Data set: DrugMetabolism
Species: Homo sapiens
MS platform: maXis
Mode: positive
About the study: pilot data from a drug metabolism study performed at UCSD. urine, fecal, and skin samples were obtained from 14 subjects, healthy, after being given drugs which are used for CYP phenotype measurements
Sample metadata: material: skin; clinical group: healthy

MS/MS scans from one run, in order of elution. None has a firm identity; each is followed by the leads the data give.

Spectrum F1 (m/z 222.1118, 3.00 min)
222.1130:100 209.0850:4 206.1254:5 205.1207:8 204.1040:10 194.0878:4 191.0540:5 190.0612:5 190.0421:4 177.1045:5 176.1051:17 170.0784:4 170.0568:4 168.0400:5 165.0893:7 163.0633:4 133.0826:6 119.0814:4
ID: Composition C12H16NO3+; not identified further.

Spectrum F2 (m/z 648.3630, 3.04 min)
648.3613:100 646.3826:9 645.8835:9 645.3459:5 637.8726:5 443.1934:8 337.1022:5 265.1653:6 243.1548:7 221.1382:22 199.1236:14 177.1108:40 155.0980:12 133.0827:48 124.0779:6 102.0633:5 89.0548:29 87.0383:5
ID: No confident formula. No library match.

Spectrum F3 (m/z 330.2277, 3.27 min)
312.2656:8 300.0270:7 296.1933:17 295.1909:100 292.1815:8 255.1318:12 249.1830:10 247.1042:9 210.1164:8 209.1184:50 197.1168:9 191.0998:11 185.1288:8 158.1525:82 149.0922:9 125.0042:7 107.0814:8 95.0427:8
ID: Ion formula probably C17H32NO5+.
Peak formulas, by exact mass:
  158.1525 = C9H20NO+ loss of C8H12O4
  197.1168 = C11H17O3+ loss of C6H15NO2
  249.1830 = C16H25O2+ loss of CH7NO3
  295.1909 = C17H27O4+ loss of H2O + NH3
Ranked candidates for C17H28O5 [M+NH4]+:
  0.14 CCCCCC1(CCC2C(O)CC3OC(=O)CC32)OCCO1
  0.86 something else

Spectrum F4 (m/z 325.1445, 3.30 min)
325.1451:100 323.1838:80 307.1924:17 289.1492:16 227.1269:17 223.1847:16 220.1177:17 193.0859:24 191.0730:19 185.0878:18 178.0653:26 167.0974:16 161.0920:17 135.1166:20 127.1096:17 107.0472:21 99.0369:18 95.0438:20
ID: By mass alone: 135.1166 C10H15+. No confident formula. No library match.

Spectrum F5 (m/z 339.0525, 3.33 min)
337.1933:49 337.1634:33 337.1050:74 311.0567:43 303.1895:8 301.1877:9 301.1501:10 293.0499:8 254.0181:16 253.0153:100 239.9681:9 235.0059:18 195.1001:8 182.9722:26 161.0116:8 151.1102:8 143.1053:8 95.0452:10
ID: Neutral losses: CO to 311.0567. No confident formula. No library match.

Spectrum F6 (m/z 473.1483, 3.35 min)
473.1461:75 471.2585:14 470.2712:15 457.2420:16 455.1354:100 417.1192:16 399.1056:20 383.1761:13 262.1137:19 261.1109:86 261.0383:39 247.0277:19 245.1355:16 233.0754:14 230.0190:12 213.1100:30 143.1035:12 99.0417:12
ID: Neutral losses: H2O to 455.1354. Candidate ion formulas, none certain: C20H24F3N4O4S+ (score 0.10, explains 87%). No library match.

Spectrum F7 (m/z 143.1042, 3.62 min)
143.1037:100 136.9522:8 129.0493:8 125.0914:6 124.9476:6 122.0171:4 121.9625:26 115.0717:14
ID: Ion formula probably C6H16NaO2+. This scan alone may not settle the call.

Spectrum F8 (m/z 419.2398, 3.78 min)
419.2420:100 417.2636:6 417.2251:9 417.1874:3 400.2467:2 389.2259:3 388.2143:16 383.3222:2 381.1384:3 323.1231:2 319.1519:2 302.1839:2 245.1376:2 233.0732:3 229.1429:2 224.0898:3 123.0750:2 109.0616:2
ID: Neutral losses: CH2O to 389.2259. No confident formula. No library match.

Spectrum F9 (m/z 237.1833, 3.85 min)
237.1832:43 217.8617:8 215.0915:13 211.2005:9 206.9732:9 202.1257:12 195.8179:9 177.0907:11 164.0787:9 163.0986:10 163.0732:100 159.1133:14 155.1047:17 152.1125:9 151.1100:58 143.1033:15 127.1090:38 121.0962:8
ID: Composition C15H25O2+; not identified further. This scan alone may not settle the call. Some main peaks are unassigned, so the spectrum may be mixed.

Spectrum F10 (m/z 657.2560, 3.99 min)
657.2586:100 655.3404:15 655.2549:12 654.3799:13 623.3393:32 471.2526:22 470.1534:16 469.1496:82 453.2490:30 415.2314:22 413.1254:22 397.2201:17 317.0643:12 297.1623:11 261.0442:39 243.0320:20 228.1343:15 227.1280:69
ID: Candidate ion formulas, none certain: C34H41O13+ (score 0.15, explains 79%). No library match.

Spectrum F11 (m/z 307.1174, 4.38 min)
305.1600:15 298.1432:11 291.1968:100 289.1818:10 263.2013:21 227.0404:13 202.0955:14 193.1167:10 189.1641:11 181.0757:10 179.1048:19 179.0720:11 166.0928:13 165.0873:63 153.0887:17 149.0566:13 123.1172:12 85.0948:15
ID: Ion formula probably C16H19O6+. The call may need more than this one scan. Some main peaks are unassigned, so the spectrum may be mixed.

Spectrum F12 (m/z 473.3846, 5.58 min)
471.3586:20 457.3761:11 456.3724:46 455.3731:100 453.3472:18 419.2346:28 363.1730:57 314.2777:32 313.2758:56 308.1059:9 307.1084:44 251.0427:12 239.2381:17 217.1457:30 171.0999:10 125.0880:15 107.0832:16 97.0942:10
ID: Composition C27H53O6+; not identified further. This scan alone may not settle the call. Some main peaks are unassigned, so the spectrum may be mixed.

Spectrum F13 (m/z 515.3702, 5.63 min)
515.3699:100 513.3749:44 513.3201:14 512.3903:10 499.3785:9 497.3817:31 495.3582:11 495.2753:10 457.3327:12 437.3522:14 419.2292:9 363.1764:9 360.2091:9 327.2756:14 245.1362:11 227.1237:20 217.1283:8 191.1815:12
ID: Ion formula probably C32H51O5+. This scan alone may not settle the call. Some main peaks are unassigned, so the spectrum may be mixed.

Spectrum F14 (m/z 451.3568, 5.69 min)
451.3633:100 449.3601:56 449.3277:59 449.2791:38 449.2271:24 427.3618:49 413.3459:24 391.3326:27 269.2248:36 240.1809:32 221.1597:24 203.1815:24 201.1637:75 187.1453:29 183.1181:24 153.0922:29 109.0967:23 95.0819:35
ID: Neutral losses: C2H4O2 to 391.3326. No confident formula. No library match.

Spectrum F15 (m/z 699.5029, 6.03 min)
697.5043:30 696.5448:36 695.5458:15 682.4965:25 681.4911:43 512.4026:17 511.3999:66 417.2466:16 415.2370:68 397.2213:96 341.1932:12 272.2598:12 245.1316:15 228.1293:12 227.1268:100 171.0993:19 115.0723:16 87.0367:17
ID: Neutral losses: H2O to 681.4911. Candidate ion formulas, none certain: C40H67N4O6+ (score 0.12, explains 75%). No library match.
